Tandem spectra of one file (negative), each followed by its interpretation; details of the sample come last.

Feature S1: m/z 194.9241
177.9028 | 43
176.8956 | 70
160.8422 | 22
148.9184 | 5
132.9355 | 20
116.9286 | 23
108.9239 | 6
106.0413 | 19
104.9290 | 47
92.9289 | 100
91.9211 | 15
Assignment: Likely inorganic or metal-containing ion. Observed at 16.0 min. Energy setting: 40.

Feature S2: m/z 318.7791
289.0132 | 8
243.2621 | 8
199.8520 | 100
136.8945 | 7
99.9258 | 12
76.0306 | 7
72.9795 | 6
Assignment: Likely inorganic or metal-containing ion. Observed at 16.0 min. Energy setting: 40.

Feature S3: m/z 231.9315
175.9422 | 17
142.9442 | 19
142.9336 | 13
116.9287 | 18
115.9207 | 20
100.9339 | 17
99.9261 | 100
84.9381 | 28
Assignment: Likely inorganic or metal-containing ion. Observed at 16.1 min. Energy setting: 40.

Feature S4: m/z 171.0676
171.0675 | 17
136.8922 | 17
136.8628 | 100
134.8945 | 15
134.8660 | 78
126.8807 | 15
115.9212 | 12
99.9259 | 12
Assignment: Likely inorganic or metal-containing ion. A better scan would help confirm this. The spectrum may be mixed. Observed at 16.1 min. Energy setting: 40.

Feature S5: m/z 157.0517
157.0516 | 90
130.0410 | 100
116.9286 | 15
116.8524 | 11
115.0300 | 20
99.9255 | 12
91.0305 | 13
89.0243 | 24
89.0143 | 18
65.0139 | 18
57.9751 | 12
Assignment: Ion C8H5N4-, likely [M-H]- of C8H6N4; structure open. Observed at 16.1 min. Energy setting: 40.
Fragment ions: m/z 157.0516 precursor | m/z 130.0410 C7H4N3- loss of HCN | m/z 91.0305 C5H3N2- loss of C3H2N2 | m/z 65.0139 C3HN2- loss of C5H4N2

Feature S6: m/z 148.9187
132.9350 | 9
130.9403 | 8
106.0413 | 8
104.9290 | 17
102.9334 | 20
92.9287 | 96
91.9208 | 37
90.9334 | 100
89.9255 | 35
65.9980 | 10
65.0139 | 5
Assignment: Likely inorganic or metal-containing ion. Observed at 16.1 min. Energy setting: 40.

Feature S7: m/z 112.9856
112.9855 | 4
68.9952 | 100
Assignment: [M-H]- of C2HF3O2, probably Trifluoroacetic acid, O=C(O)C(F)(F)F. Likely class: Carboxylic acids and derivatives. Observed at 16.1 min. Energy setting: 40.
Fragment ions: m/z 112.9855 precursor | m/z 68.9952 CF3- loss of CO2
Structure candidates for C2HF3O2 [M-H]-, most likely first: 0.81 Trifluoroacetic acid, O=C(O)C(F)(F)F | 0.19 other

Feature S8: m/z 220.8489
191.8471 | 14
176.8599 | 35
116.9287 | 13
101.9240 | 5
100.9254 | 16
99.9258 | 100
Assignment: Likely inorganic or metal-containing ion. Observed at 16.1 min. Energy setting: 40.

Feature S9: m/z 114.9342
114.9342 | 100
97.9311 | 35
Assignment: Likely inorganic or metal-containing ion. A better scan would help confirm this. Observed at 16.1 min. Energy setting: 40.

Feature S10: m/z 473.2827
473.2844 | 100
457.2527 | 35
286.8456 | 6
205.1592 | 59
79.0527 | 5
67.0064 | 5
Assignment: Ion C28H42O4P-, likely [M-H]- of C28H43O4P; structure open. A better scan would help confirm this. Observed at 16.2 min. Energy setting: 40.
Fragment ions: m/z 473.2844 precursor | m/z 457.2527 C27H38O4P- loss of CH4 | m/z 205.1592 C14H21O-
Structure candidates for C28H43O4P [M-H]-, most likely first: 0.39 bis(2,4-ditert-butylphenyl) hydrogen phosphate, CC(C)(C)c1ccc(OP(=O)(O)Oc2ccc(C(C)(C)C)cc2C(C)(C)C)c(C(C)(C)C)c1 | 0.10 bis(3,5-ditert-butyl-4-hydroxyphenyl)phosphinic acid, CC(C)(C)c1cc(P(=O)(O)c2cc(C(C)(C)C)c(O)c(C(C)(C)C)c2)cc(C(C)(C)C)c1O | 0.04 bis(3,5-ditert-butylphenyl) hydrogen phosphate, CC(C)(C)c1cc(OP(=O)(O)Oc2cc(C(C)(C)C)cc(C(C)(C)C)c2)cc(C(C)(C)C)c1 | 0.47 other

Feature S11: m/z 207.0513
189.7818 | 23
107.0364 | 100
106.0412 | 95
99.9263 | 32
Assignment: Composition C7H11O7-; not identified further. A better scan would help confirm this. Observed at 16.2 min. Energy setting: 40.

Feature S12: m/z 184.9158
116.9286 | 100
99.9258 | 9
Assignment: Likely inorganic or metal-containing ion. Observed at 16.2 min. Energy setting: 40.

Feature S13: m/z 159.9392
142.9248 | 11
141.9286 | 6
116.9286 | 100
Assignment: Likely inorganic or metal-containing ion. Observed at 16.2 min. Energy setting: 40.

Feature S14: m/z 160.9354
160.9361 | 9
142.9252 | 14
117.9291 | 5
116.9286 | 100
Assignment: Likely inorganic or metal-containing ion. Observed at 16.2 min. Energy setting: 40.

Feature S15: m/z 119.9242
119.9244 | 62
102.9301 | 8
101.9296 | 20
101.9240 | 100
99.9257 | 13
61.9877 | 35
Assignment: Likely inorganic or metal-containing ion. The spectrum may be mixed. Observed at 16.2 min. Energy setting: 40.

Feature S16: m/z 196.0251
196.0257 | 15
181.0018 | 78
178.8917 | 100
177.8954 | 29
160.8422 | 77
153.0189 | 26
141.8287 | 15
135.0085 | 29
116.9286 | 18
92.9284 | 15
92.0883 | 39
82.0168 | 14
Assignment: Ion C8H6NO5-, likely [M-H]- of C8H7NO5; structure open. Much of the strong signal is not assigned to this ion. The spectrum may be mixed. Observed at 16.2 min. Energy setting: 40.

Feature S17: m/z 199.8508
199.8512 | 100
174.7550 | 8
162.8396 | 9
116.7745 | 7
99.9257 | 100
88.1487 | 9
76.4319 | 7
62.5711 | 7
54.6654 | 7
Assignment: Likely inorganic or metal-containing ion. A better scan would help confirm this. Observed at 16.2 min. Energy setting: 40.

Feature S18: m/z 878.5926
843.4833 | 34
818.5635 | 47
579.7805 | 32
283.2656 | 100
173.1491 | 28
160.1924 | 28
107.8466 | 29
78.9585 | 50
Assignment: Best ion formula, uncertain: C49H85NO10P-. Observed at 16.3 min. Energy setting: 40.

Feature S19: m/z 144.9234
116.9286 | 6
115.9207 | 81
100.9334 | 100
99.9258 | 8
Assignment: Likely inorganic or metal-containing ion. Observed at 16.3 min. Energy setting: 40.

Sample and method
Organism: Canis lupus familiaris
Instrument: Thermo Q Exactive Orbitrap
Material: serum
Sample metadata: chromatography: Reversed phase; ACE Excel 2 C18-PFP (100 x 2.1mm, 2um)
Data set: Canine Diabetes - Preliminary Evaluation of Testing Methods
